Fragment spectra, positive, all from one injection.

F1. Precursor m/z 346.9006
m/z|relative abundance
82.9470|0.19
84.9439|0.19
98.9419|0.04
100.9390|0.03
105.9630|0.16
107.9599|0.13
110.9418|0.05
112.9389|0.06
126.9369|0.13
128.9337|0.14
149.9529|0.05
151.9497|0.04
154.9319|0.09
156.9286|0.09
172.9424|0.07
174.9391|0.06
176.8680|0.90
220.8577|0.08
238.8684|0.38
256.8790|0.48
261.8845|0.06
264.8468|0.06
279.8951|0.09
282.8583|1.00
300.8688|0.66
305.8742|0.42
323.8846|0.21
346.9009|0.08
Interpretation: Likely inorganic or metal-containing ion. Retention 352 s.

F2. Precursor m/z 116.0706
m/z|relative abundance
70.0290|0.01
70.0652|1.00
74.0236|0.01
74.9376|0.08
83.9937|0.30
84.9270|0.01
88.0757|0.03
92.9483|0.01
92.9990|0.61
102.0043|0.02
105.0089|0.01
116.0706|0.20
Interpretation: [M+H]+ of C5H9NO2, probably Proline, O=C(O)C1CCCN1. Class: Carboxylic acids and derivatives. Retention 357 s.
Candidates for C5H9NO2 [M+H]+, with the chance of each: 0.73 Proline, O=C(O)C1CCCN1; 0.05 2-(prop-1-enylamino)acetic acid, CC=CNCC(=O)O; 0.04 2-iminopentanoic acid, CCCC(=N)C(=O)O; 0.18 something else
Assigned peaks: m/z 70.0652 C4H8N+ pyrrolinium (proline/pyrrolidine immonium); m/z 116.0706 C5H10NO2+ (precursor)

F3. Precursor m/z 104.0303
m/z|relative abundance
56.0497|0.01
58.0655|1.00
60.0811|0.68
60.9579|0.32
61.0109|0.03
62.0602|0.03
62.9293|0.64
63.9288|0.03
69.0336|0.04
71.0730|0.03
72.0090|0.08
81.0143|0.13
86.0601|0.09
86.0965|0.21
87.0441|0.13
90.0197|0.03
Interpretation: No confident formula. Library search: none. Retention 355 s.

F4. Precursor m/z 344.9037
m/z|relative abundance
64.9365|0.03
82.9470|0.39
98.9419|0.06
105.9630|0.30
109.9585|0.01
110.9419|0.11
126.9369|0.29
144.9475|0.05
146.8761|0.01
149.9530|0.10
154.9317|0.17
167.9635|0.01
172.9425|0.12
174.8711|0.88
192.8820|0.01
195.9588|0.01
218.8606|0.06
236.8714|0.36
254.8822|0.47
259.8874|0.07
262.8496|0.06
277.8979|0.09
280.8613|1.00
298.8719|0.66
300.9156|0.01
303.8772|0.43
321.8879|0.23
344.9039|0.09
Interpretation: Likely inorganic or metal-containing ion. Retention 352 s.

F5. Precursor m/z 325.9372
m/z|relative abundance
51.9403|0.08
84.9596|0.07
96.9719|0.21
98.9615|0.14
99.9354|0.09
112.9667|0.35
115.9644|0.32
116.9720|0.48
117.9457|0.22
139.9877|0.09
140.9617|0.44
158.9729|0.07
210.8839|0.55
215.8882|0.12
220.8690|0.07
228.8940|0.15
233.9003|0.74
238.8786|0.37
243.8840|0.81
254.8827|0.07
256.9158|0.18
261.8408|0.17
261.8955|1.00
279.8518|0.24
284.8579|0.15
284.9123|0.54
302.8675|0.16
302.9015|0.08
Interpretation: Likely inorganic or metal-containing ion. Retention 350 s.

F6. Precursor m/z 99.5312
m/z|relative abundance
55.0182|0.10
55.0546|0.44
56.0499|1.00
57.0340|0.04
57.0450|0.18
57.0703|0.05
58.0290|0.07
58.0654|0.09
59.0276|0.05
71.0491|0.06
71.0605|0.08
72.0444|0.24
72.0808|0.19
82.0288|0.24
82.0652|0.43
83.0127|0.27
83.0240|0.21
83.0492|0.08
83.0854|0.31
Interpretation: No confident formula. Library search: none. Retention 354 s.

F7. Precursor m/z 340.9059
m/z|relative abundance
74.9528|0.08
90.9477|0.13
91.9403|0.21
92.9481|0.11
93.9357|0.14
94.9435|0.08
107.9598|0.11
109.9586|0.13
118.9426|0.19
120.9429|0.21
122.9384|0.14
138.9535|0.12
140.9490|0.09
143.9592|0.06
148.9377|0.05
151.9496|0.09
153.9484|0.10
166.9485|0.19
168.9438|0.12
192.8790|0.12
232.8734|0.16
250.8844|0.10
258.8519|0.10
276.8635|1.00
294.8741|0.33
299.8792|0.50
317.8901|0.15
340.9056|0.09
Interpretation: Likely inorganic or metal-containing ion. Retention 350 s.

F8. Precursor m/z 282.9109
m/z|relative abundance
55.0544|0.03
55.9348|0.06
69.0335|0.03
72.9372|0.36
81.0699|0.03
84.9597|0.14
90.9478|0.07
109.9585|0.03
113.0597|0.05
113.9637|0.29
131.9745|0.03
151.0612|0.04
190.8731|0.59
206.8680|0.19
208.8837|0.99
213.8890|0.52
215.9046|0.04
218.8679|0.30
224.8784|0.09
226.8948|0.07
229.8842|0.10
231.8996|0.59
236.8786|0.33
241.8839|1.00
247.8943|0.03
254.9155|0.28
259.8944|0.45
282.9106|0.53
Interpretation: Likely inorganic or metal-containing ion. Retention 353 s.

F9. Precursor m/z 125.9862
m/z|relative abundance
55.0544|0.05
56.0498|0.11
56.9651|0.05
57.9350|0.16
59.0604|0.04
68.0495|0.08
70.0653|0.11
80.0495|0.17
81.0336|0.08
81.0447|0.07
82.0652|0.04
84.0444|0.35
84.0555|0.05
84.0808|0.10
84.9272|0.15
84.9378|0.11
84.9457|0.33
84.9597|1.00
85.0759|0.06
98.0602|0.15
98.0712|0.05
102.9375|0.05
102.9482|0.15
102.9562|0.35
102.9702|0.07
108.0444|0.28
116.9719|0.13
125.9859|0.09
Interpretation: No confident formula. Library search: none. Retention 349 s.

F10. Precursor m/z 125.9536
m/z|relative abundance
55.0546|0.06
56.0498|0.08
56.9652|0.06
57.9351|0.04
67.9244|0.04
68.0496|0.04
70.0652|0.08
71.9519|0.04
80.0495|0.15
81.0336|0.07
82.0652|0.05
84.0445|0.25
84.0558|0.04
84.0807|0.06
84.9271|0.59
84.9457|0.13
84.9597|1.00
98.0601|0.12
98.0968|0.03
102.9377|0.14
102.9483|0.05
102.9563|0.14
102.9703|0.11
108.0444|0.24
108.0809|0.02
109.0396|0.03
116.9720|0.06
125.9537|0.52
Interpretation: Likely inorganic or metal-containing ion. Retention 351 s.

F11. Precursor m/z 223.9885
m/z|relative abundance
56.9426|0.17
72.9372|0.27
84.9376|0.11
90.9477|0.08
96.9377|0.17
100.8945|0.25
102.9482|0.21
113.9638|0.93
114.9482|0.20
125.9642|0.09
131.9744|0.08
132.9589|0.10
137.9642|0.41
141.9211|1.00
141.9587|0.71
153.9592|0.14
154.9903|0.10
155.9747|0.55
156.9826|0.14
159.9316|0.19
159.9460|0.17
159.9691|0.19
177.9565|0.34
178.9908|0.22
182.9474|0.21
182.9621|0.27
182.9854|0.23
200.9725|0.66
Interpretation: Likely inorganic or metal-containing ion. Retention 354 s.

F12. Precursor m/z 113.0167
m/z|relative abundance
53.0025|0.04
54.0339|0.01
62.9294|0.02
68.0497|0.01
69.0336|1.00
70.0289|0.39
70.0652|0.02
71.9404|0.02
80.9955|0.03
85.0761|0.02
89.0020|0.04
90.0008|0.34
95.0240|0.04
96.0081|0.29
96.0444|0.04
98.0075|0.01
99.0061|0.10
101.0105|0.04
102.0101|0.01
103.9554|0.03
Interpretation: No confident formula. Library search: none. Retention 355 s.

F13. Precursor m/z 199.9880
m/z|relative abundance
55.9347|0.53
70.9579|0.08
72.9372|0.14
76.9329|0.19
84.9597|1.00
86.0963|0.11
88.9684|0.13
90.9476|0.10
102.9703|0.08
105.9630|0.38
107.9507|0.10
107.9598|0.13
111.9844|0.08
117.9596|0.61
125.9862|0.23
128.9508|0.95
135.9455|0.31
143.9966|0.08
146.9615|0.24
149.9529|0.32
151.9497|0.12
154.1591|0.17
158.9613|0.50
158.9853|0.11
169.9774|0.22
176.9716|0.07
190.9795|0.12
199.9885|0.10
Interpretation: Likely inorganic or metal-containing ion. Retention 353 s.

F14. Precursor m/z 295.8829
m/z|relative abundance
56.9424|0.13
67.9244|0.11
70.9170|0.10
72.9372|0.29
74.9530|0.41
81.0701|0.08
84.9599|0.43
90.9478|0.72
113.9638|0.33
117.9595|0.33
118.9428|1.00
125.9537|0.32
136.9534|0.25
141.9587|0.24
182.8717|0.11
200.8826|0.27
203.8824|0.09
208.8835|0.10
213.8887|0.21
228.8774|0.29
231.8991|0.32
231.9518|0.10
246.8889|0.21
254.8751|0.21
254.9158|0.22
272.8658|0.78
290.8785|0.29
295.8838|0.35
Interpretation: Likely inorganic or metal-containing ion. Retention 353 s.

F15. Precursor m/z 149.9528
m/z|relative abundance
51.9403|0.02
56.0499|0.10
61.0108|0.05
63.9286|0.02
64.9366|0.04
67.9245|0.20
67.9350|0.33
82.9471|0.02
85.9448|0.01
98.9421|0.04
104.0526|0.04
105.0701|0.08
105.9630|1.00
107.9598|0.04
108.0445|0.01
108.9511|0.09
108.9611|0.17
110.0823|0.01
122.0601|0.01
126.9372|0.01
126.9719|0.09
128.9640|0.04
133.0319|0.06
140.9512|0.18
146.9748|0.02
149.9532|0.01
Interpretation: Likely inorganic or metal-containing ion. This scan alone may not settle the call. Retention 351 s.

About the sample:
Instrument: Q Exactive
Sample metadata: run type: blank; method: reverse phase C8, positive ESI, Q Exactive Plus, ddMS2
Data set: Mice GIMap Large-Intestine Positive
